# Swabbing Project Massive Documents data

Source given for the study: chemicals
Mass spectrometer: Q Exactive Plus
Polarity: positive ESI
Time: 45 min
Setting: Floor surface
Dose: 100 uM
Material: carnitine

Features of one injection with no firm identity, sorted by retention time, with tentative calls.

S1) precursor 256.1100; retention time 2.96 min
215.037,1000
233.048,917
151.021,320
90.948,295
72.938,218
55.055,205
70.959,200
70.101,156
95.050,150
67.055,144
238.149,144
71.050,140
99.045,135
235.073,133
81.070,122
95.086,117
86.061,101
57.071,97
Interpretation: Reads as iron adduct ion (FeC10H25O2Na+).

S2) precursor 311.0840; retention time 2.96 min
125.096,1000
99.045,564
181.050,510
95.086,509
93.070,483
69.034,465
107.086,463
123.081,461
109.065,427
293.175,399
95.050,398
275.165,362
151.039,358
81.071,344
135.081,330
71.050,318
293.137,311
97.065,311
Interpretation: By mass alone: 109.065 C7H9O+, 107.086 C8H11+, 99.045 C5H7O2+, 95.086 C7H11+, 95.050 C6H7O+, 93.070 C7H9+, 81.071 C6H9+, 71.050 C4H7O+, 69.034 C4H5O+. No confident formula. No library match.

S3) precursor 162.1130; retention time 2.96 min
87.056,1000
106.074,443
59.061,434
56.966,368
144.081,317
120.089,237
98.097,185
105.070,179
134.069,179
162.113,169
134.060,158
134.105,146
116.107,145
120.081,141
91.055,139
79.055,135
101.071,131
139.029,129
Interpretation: Best ion formula, uncertain: C7H16NO3+. Much of the strong signal is not assigned to this ion.

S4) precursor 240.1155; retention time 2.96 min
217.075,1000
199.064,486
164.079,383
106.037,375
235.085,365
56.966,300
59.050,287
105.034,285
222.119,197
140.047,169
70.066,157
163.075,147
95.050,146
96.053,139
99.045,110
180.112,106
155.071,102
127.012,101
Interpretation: By mass alone: 70.066 C4H8N+, 59.050 C3H7O+. Possible markers: 70.066 (proline immonium). No confident formula. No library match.

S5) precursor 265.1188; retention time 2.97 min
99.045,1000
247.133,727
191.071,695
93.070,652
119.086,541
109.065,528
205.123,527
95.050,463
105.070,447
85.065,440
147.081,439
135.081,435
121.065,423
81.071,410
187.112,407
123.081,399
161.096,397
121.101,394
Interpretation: [M+H]+ of C13H16N2O4, probably Phenylacetylglutamine, NC(=O)CCC(NC(=O)Cc1ccccc1)C(=O)O. Likely class: Carboxylic acids and derivatives. A better scan would help confirm this.
Possible structures for C13H16N2O4 [M+H]+ (probability): Phenylacetylglutamine, NC(=O)CCC(NC(=O)Cc1ccccc1)C(=O)O, p=75% | none of these, p=25%
Peaks: 81.071 C6H9+ | 85.065 C5H9O+ | 93.070 C7H9+ from *Cc1ccccc1 | 95.050 C6H7O+ | 99.045 C5H7O2+ | 105.070 C8H9+ | 109.065 C7H9O+ | 119.086 C9H11+ | 121.065 C8H9O+ from *C(=O)Cc1ccccc1 | 121.101 C9H13+ | 123.081 C8H11O+ | 135.081 C9H11O+ | 147.081 C10H11O+ | 161.096 C11H13O+ | 191.071 C11H11O3+

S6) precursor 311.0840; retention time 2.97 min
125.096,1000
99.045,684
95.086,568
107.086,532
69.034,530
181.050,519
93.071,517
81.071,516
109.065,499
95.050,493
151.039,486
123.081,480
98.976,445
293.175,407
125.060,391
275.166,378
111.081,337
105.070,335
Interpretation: By mass alone: 125.060 C7H9O2+, 111.081 C7H11O+, 109.065 C7H9O+, 107.086 C8H11+, 105.070 C8H9+, 95.086 C7H11+, 93.071 C7H9+, 81.071 C6H9+, 69.034 C4H5O+. Tentative formulas, best first: C18H16O3P+ (77% of fragment height). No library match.

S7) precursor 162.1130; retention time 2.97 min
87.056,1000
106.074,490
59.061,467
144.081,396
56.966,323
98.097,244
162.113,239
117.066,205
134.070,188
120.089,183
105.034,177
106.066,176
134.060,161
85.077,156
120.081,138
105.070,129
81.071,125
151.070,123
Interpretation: Best ion formula, uncertain: C7H16NO3+. Much of the strong signal is not assigned to this ion.

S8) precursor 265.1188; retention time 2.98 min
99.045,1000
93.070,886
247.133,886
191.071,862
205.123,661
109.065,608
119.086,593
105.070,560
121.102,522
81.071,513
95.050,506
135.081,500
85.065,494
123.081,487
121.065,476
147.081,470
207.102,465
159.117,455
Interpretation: [M+H]+ of C13H16N2O4, probably Phenylacetylglutamine, NC(=O)CCC(NC(=O)Cc1ccccc1)C(=O)O. Likely class: Carboxylic acids and derivatives. A better scan would help confirm this.
Possible structures for C13H16N2O4 [M+H]+ (probability): Phenylacetylglutamine, NC(=O)CCC(NC(=O)Cc1ccccc1)C(=O)O, p=75% | none of these, p=25%
Peaks: 81.071 C6H9+ | 85.065 C5H9O+ | 93.070 C7H9+ from *Cc1ccccc1 | 95.050 C6H7O+ | 99.045 C5H7O2+ | 105.070 C8H9+ | 109.065 C7H9O+ | 119.086 C9H11+ | 121.065 C8H9O+ from *C(=O)Cc1ccccc1 | 121.102 C9H13+ | 123.081 C8H11O+ | 135.081 C9H11O+ | 147.081 C10H11O+ | 159.117 C12H15+ | 191.071 C11H11O3+ | 207.102 C12H15O3+

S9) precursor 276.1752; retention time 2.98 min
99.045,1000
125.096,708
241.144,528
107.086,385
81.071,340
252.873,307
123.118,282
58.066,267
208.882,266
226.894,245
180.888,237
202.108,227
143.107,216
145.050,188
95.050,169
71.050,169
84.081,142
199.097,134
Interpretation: By mass alone: 123.118 C9H15+, 99.045 C5H7O2+, 84.081 C5H10N+, 81.071 C6H9+, 71.050 C4H7O+, 58.066 C3H8N+. No confident formula. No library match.

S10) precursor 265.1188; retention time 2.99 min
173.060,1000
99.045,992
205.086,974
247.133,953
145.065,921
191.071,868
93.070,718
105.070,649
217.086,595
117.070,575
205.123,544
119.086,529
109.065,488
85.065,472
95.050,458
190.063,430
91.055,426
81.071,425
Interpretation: Best ion formula, uncertain: C13H17N2O4+.
Peaks: 81.071 C6H9+ | 85.065 C5H9O+ | 91.055 C7H7+ | 93.070 C7H9+ | 95.050 C6H7O+ | 99.045 C5H7O2+ | 105.070 C8H9+ | 109.065 C7H9O+ | 117.070 C9H9+ | 119.086 C9H11+ | 145.065 C10H9O+ | 173.060 C11H9O2+ | 190.063 C11H10O3+• | 191.071 C11H11O3+ | 205.086 C12H13O3+

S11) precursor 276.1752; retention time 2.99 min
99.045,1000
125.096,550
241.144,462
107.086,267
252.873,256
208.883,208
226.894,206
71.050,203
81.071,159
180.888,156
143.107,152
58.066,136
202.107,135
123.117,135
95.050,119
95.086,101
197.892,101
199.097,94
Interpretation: By mass alone: 123.117 C9H15+, 99.045 C5H7O2+, 95.086 C7H11+, 81.071 C6H9+, 71.050 C4H7O+, 58.066 C3H8N+. No confident formula. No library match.

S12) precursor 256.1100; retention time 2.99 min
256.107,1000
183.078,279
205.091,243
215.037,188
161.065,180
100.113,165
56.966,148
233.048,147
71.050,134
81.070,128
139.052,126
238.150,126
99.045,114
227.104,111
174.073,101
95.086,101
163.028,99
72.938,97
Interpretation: By mass alone: 100.113 C6H14N+, 95.086 C7H11+, 81.070 C6H9+, 71.050 C4H7O+. No confident formula. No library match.

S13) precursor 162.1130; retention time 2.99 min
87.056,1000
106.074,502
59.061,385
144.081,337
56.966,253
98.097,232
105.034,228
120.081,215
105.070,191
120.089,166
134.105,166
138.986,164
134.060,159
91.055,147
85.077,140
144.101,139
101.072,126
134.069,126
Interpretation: Best ion formula, uncertain: C7H16NO3+. Much of the strong signal is not assigned to this ion.

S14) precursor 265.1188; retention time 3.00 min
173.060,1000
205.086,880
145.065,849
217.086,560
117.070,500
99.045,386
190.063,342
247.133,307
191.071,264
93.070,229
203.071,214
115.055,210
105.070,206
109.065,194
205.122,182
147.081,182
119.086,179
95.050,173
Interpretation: Best ion formula, uncertain: C13H17N2O4+.
Peaks: 93.070 C7H9+ | 95.050 C6H7O+ | 99.045 C5H7O2+ | 105.070 C8H9+ | 109.065 C7H9O+ | 115.055 C9H7+ | 117.070 C9H9+ | 119.086 C9H11+ | 145.065 C10H9O+ | 147.081 C10H11O+ | 173.060 C11H9O2+ | 190.063 C11H10O3+• | 191.071 C11H11O3+ | 203.071 C12H11O3+ | 205.086 C12H13O3+

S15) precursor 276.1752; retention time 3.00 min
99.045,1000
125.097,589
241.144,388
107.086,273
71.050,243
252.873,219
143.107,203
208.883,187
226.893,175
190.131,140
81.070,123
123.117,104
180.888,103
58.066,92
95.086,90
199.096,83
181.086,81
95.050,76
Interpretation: By mass alone: 123.117 C9H15+, 99.045 C5H7O2+, 95.086 C7H11+, 81.070 C6H9+, 71.050 C4H7O+, 58.066 C3H8N+. No confident formula. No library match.

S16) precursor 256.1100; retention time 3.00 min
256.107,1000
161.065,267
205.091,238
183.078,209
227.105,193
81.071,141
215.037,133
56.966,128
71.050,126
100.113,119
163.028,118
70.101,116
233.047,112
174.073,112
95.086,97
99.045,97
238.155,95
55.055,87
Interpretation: By mass alone: 100.113 C6H14N+, 99.045 C5H7O2+, 95.086 C7H11+, 81.071 C6H9+, 71.050 C4H7O+, 55.055 C4H7+. No confident formula. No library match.

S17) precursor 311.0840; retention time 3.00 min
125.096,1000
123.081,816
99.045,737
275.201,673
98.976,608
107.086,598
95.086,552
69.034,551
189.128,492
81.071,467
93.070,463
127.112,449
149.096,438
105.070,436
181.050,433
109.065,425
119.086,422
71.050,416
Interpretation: By mass alone: 119.086 C9H11+, 109.065 C7H9O+, 107.086 C8H11+, 105.070 C8H9+, 99.045 C5H7O2+, 95.086 C7H11+, 93.070 C7H9+, 81.071 C6H9+, 71.050 C4H7O+, 69.034 C4H5O+. No confident formula. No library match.

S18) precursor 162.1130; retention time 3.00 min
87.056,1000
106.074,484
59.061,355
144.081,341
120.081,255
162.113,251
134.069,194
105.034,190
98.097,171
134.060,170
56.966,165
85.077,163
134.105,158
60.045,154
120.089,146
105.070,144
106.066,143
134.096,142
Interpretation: Best ion formula, uncertain: C7H16NO3+. Much of the strong signal is not assigned to this ion.

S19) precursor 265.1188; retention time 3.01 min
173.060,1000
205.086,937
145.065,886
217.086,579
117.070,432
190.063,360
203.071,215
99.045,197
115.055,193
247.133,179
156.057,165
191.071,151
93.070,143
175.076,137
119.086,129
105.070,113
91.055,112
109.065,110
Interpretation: Ion C13H17N2O4+, likely [M+H]+ of C13H16N2O4; structure open.
Peaks: 91.055 C7H7+ | 93.070 C7H9+ | 99.045 C5H7O2+ | 105.070 C8H9+ | 109.065 C7H9O+ | 115.055 C9H7+ | 117.070 C9H9+ | 119.086 C9H11+ | 145.065 C10H9O+ | 156.057 C11H8O+• | 173.060 C11H9O2+ | 175.076 C11H11O2+ | 190.063 C11H10O3+• | 191.071 C11H11O3+ | 203.071 C12H11O3+ | 205.086 C12H13O3+

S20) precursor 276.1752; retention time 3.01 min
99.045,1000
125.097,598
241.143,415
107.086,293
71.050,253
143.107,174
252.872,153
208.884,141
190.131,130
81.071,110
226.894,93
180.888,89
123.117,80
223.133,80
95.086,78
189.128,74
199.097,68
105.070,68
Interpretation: By mass alone: 123.117 C9H15+, 105.070 C8H9+, 99.045 C5H7O2+, 95.086 C7H11+, 81.071 C6H9+, 71.050 C4H7O+. No confident formula. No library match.

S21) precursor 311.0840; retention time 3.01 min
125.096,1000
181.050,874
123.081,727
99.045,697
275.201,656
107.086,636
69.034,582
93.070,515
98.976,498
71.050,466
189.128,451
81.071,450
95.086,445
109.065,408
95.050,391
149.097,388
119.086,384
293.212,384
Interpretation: By mass alone: 119.086 C9H11+, 107.086 C8H11+, 95.086 C7H11+, 95.050 C6H7O+, 93.070 C7H9+, 81.071 C6H9+, 71.050 C4H7O+, 69.034 C4H5O+. No confident formula. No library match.

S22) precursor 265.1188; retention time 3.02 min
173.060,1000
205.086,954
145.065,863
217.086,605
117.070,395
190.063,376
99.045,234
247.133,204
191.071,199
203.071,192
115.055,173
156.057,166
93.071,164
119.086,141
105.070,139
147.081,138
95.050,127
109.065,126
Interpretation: Best ion formula, uncertain: C13H17N2O4+.
Peaks: 93.071 C7H9+ | 95.050 C6H7O+ | 99.045 C5H7O2+ | 105.070 C8H9+ | 109.065 C7H9O+ | 115.055 C9H7+ | 117.070 C9H9+ | 119.086 C9H11+ | 145.065 C10H9O+ | 147.081 C10H11O+ | 156.057 C11H8O+• | 173.060 C11H9O2+ | 190.063 C11H10O3+• | 191.071 C11H11O3+ | 203.071 C12H11O3+ | 205.086 C12H13O3+

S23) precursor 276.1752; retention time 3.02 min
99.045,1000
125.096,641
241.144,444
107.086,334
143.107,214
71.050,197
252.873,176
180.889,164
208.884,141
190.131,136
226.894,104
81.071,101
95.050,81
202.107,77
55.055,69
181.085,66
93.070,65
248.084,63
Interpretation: By mass alone: 99.045 C5H7O2+, 93.070 C7H9+, 81.071 C6H9+, 71.050 C4H7O+, 55.055 C4H7+. No confident formula. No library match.

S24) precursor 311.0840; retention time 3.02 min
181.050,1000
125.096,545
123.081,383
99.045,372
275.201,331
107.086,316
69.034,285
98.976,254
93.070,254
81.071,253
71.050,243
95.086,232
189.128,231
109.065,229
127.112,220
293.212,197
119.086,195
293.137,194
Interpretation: By mass alone: 119.086 C9H11+, 107.086 C8H11+, 95.086 C7H11+, 93.070 C7H9+, 81.071 C6H9+, 71.050 C4H7O+, 69.034 C4H5O+. No confident formula. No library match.

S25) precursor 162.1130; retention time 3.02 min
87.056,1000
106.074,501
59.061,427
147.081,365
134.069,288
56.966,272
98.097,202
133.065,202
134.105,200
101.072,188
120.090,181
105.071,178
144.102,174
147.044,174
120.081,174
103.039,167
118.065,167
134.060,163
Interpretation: Precursor loses H2O to 144.102, C3H9N to 103.039, CH2O2 + H2O to 98.097. By mass alone: 103.039 C4H7O3+, 101.072 C4H9N2O+, 98.097 C6H12N+, 87.056 C3H7N2O+. No confident formula. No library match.
